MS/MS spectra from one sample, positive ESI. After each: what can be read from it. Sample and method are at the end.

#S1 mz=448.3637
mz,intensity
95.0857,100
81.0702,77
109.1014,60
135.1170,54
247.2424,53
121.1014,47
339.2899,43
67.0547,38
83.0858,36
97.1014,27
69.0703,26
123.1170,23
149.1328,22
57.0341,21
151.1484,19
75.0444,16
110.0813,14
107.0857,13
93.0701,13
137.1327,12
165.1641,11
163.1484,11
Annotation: Peaks explained: 95.0857 C7H11+, 81.0702 C6H9+. Tentatively Diglyceryl monooleate, CCCCCCCCC=CCCCCCCCC(=O)OCC(O)COCC(O)CO or a related isomer (C24H46O6, [M+NH4]+). Estimated probability 0.51. RT 324 s.
Candidates for C24H46O6 [M+NH4]+, with the chance of each: Diglyceryl monooleate, CCCCCCCCC=CCCCCCCCC(=O)OCC(O)COCC(O)CO 28% | [2-(2,3-dihydroxypropoxy)-3-hydroxypropyl] octadec-9-enoate, CCCCCCCCC=CCCCCCCCC(=O)OCC(CO)OCC(O)CO 9% | CCCCCCCCC=CCCCCCCCC(=O)OC(CO)COCC(O)CO 6% | something else 57%

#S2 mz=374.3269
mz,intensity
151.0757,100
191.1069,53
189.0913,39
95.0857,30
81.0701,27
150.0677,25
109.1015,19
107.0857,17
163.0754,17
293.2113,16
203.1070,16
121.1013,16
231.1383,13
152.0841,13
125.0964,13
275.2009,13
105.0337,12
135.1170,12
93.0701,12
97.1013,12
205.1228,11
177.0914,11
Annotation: Best ion formula, uncertain: C21H44NO4+. This ion alone may not settle the call. Estimated probability 0.56. RT 325 s.

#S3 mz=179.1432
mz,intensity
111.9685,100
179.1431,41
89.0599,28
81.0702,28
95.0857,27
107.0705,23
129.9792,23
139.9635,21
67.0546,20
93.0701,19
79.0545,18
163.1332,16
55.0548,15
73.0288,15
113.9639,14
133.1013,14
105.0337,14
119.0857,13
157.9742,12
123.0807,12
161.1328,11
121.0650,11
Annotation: Peaks explained: 95.0857 C7H11+, 93.0701 C7H9+, 81.0702 C6H9+, 67.0546 C5H7+. Composition C12H19O+; not identified further. Much of the strong signal is not assigned to this ion. RT 325 s.

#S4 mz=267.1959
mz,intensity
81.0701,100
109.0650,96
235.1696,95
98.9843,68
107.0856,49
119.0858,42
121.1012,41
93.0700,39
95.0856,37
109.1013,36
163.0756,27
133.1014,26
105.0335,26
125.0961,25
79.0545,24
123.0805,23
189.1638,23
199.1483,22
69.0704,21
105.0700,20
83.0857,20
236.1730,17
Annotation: Main product ions: 235.1696 C15H23O2+, 109.0650 C7H9O+, 81.0701 C6H9+. Tentatively the lipid FA 15:3;O methyl ester (C16H26O3, [M+H]+). Estimated probability 0.56. RT 326 s.

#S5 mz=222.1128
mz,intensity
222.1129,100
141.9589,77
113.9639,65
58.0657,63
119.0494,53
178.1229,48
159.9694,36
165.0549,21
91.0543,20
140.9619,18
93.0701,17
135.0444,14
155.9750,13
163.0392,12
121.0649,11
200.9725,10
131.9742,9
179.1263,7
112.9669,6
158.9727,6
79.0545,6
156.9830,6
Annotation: Main product ions: 178.1229 C11H16NO+, 165.0549 C9H9O3+, 119.0494 C8H7O+, 58.0657 C3H8N+. Best ion formula, uncertain: C12H16NO3+. Estimated probability 0.85. RT 327 s.

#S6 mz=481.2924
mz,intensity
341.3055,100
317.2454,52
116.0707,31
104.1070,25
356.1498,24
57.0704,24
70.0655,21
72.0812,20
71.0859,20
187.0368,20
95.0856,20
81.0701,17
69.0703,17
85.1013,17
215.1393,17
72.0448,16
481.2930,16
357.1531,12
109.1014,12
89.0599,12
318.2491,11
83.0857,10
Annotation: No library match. No confident formula. By mass alone: 116.0707 C5H10NO2+, 104.1070 C5H14NO+, 95.0856 C7H11+, 81.0701 C6H9+, 72.0812 C4H10N+, 71.0859 C5H11+, 70.0655 C4H8N+, 57.0704 C4H9+. RT 327 s.

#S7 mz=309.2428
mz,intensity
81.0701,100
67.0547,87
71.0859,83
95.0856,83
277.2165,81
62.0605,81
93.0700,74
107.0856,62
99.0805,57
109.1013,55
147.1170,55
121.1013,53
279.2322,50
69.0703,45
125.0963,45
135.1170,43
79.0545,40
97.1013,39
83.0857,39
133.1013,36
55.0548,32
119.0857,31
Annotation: Tentatively the lipid FA 18:3;O methyl ester (C19H32O3, [M+H]+). Estimated probability 0.63. RT 328 s.

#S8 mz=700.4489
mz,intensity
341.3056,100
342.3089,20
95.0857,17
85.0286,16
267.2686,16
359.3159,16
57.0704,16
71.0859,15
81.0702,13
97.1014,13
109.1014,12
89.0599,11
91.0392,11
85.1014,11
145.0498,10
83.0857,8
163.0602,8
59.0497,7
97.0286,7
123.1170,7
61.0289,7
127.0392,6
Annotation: Peaks explained: 341.3056 C21H41O3+, 95.0857 C7H11+. Best ion formula, uncertain: C33H66NO14+. RT 331 s.

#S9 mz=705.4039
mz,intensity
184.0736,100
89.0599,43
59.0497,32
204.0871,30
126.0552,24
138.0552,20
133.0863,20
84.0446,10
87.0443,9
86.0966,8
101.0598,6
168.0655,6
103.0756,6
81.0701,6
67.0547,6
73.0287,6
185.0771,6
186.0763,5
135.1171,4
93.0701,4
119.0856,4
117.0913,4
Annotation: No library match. No confident formula. By mass alone: 138.0552 C7H8NO2+, 133.0863 C6H13O3+, 126.0552 C6H8NO2+, 89.0599 C4H9O2+, 87.0443 C4H7O2+, 86.0966 C5H12N+, 84.0446 C4H6NO+, 59.0497 C3H7O+. RT 331 s.

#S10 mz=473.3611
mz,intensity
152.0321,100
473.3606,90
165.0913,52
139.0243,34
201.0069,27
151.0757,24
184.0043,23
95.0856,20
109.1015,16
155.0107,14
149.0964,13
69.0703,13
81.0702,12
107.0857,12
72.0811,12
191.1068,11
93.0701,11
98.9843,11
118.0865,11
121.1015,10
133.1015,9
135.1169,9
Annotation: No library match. No confident formula. By mass alone: 165.0913 C10H13O2+, 151.0757 C9H11O2+, 149.0964 C10H13O+, 109.1015 C8H13+, 107.0857 C8H11+, 95.0856 C7H11+, 81.0702 C6H9+, 69.0703 C5H9+. RT 331 s.

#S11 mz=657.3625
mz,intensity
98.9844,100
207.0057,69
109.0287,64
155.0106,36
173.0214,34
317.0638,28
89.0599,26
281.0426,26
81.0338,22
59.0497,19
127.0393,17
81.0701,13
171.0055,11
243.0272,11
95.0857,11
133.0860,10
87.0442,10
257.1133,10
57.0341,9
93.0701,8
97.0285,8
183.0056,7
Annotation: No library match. Candidate ion formulas, none certain: C30H58O13P+ (score 0.17, explains 94%). By mass alone: 133.0860 C6H13O3+, 127.0393 C6H7O3+, 109.0287 C6H5O2+, 95.0857 C7H11+, 89.0599 C4H9O2+, 81.0701 C6H9+, 81.0338 C5H5O+, 59.0497 C3H7O+. RT 331 s.

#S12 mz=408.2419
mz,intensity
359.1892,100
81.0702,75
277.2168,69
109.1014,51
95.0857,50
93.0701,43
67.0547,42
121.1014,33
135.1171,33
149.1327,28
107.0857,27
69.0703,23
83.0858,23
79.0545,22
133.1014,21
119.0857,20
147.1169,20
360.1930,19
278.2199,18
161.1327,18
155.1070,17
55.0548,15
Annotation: Fragments: 359.1892 C18H31O5S+, 277.2168 C18H29O2+, 109.1014 C8H13+, 95.0857 C7H11+, 93.0701 C7H9+, 81.0702 C6H9+. Ion C19H38NO6S+, likely [M+NH4]+ of C19H34O6S; structure open. Estimated probability 0.78. RT 332 s.

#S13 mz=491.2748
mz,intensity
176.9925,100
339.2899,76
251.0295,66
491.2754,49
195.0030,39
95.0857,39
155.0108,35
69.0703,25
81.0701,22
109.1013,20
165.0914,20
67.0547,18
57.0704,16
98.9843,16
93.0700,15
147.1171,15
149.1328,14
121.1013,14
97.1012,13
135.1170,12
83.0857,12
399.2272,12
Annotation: Fragments: 339.2899 C21H39O3+, 176.9925 C3H7NaO5P+. Tentatively the lipid LPG O-16:1 (C22H45O8P, [M+Na]+). Estimated probability 0.66. RT 332 s.

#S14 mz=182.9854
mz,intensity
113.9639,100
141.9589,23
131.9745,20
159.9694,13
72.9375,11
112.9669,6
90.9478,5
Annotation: Reads as inorganic or metal-containing ion. Estimated probability 0.80. RT 332 s.

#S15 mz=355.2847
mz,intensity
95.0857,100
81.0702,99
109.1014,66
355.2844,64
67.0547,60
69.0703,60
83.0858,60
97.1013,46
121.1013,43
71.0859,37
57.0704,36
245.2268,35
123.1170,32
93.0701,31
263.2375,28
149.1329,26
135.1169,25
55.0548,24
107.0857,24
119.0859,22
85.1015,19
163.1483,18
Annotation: Main product ions: 109.1014 C8H13+, 95.0857 C7H11+, 81.0702 C6H9+. Ion C21H39O4+, likely [M+H]+ of C21H38O4; structure open. Estimated probability 0.96. RT 333 s.

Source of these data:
Organism: Mus musculus
Instrument: Q Exactive
Sample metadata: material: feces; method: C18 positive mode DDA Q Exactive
Study: Maternal Infant Mouse Antibiotics
